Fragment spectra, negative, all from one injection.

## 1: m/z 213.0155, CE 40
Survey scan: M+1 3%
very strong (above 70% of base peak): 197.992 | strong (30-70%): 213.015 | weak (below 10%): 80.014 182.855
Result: C7H5N2O6-; most likely C7H6N2O6 as [M-H]-. No structure assigned. Class: Phenols. tR 1459 s.
Fragment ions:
80.014 C4H2NO-
213.015 C7H5N2O6- precursor

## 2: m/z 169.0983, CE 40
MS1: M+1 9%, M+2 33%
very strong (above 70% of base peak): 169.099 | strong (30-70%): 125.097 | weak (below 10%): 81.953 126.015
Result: Ion formula probably C8H13N2O2-. tR 1460 s.

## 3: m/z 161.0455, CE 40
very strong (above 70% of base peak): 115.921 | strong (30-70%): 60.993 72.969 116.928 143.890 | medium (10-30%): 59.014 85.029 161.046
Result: Ion formula probably C6H9O5-. The spectrum may be mixed. tR 1455 s.

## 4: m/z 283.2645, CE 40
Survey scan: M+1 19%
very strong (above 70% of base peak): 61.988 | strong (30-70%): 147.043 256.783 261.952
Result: The ion is C18H35O2-. Much of the strong signal is not assigned to this ion. tR 1462 s.

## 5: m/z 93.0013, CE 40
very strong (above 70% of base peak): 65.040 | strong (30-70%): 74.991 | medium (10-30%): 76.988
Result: Ion formula probably C2H5O2S-. This ion alone may not settle the call. The spectrum may be mixed. tR 1455 s.

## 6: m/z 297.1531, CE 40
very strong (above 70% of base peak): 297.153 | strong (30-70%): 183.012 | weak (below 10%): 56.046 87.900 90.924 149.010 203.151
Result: The ion is C16H25O3S-. A better scan would help confirm this. The spectrum may be mixed. tR 1453 s.
Fragment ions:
183.012 C8H7O3S-
297.153 C16H25O3S- precursor

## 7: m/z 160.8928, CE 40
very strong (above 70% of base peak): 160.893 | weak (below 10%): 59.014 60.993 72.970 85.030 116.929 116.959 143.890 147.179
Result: Unknown. The spectrum may be mixed. tR 1457 s.

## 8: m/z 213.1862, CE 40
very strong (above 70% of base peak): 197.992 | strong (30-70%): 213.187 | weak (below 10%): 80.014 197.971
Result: Ion formula probably C13H25O2-. A better scan would help confirm this. The spectrum may be mixed. tR 1460 s.

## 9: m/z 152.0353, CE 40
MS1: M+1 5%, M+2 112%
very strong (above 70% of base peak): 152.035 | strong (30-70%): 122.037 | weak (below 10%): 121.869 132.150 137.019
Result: C7H6NO3-; most likely C7H7NO3 as [M-H]-. No structure assigned. tR 1456 s.

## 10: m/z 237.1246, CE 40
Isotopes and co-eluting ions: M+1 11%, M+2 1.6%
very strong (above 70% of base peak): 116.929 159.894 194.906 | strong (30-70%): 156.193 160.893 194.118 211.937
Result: Ion formula probably C12H17N2O3-. A better scan would help confirm this. Much of the strong signal is not assigned to this ion. tR 1461 s.

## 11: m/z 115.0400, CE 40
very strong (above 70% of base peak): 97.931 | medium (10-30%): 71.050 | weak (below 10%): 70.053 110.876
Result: Ion formula probably C5H7O3-. The spectrum may be mixed. tR 1454 s.

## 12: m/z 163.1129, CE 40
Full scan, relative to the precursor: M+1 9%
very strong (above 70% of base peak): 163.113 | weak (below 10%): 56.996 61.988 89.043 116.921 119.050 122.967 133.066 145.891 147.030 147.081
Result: The ion is C11H15O-. tR 1453 s.

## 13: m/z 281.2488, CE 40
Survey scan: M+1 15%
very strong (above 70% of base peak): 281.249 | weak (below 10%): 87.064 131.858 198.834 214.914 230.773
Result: Ion formula probably C18H33O2-. tR 1461 s.

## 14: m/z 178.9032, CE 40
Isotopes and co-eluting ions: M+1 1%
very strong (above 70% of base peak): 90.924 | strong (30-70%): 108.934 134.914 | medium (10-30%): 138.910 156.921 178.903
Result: Likely inorganic or metal-containing ion. tR 1457 s.

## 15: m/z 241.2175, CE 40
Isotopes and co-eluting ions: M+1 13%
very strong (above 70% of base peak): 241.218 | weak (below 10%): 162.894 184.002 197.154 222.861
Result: C15H29O2-; most likely C15H30O2 as [M-H]-. No structure assigned. tR 1454 s.

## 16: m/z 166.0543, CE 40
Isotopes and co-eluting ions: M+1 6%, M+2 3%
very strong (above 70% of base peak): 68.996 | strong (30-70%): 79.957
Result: Ion formula probably C5H12NO3S-. A better scan would help confirm this. Much of the strong signal is not assigned to this ion. tR 1456 s.

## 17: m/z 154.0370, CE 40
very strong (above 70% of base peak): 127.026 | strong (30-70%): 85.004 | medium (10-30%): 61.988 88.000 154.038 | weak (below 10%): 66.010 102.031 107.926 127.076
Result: Mass differences fit HCN to 127.026. The spectrum may be mixed. tR 1454 s.

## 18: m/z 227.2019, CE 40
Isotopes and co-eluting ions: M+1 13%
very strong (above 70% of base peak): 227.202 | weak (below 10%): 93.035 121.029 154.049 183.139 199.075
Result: C14H27O2-; most likely C14H28O2 as [M-H]-. No structure assigned. tR 1461 s.

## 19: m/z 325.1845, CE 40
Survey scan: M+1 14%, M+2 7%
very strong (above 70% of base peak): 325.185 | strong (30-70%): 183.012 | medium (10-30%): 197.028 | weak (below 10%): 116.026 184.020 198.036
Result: Tentatively 4-dodecan-6-ylbenzenesulfonic acid, CCCCCCC(CCCCC)c1ccc(S(=O)(=O)O)cc1 or a related isomer (C18H30O3S, [M-H]-). tR 1459 s.
Fragment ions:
183.012 C8H7O3S-
184.020 C8H8O3S-•
197.028 C9H9O3S-
325.185 C18H29O3S- precursor
Chance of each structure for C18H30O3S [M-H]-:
4-dodecan-3-ylbenzenesulfonic acid, CCCCCCCCCC(CC)c1ccc(S(=O)(=O)O)cc1 (0.30)
4-dodecan-2-ylbenzenesulfonic acid, CCCCCCCCCCC(C)c1ccc(S(=O)(=O)O)cc1 (0.09)
4-dodecan-6-ylbenzenesulfonic acid, CCCCCCC(CCCCC)c1ccc(S(=O)(=O)O)cc1 (0.03)
4-(4,6,8-trimethylnonan-3-yl)benzenesulfonic acid, CCC(c1ccc(S(=O)(=O)O)cc1)C(C)CC(C)CC(C)C (0.03)
other (0.55)

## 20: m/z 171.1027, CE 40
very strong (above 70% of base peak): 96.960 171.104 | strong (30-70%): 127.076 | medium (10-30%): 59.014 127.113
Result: Ion formula probably C9H15O3-. The spectrum may be mixed. tR 1457 s.

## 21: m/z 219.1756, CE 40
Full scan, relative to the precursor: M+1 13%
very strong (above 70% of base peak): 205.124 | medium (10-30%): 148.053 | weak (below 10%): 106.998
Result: Ion formula probably C15H23O-. Much of the strong signal is not assigned to this ion. tR 1454 s.

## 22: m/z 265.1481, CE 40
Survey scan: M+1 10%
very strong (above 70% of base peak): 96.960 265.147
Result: C12H25O4S-; most likely C12H26O4S as [M-H]-. No structure assigned. Class: Organic sulfuric acids and derivatives. tR 1457 s.
Fragment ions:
96.960 HO4S-
265.147 C12H25O4S- precursor
Chance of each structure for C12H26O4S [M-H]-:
Dodecyl sulfate, CCCCCCCCCCCCOS(=O)(=O)O (0.30)
dodecan-5-yl hydrogen sulfate, CCCCCCCC(CCCC)OS(=O)(=O)O (0.03)
other (0.67)

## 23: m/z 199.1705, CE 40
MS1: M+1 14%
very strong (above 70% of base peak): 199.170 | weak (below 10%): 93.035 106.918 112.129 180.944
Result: C12H23O2-; most likely C12H24O2 as [M-H]-. No structure assigned. tR 1453 s.

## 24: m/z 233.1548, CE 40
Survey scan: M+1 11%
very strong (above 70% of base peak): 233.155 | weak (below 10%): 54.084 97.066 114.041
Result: The ion is C15H21O2-. tR 1453 s.

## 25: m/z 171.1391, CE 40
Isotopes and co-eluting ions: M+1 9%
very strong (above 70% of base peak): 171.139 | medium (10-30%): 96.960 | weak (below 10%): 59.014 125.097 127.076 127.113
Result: C10H19O2-; most likely C10H20O2 as [M-H]-. No structure assigned. tR 1457 s.

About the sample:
Mass spectrometer: Thermo Q Exactive HF-X Orbitrap
Sample metadata: run type: pooled QC; method: negative ion data-dependent MS/MS; material: Blood (serum); chromatography: HILIC; SeQuant ZIC- pHILIC (150 x 2.1mm,5um)
Study: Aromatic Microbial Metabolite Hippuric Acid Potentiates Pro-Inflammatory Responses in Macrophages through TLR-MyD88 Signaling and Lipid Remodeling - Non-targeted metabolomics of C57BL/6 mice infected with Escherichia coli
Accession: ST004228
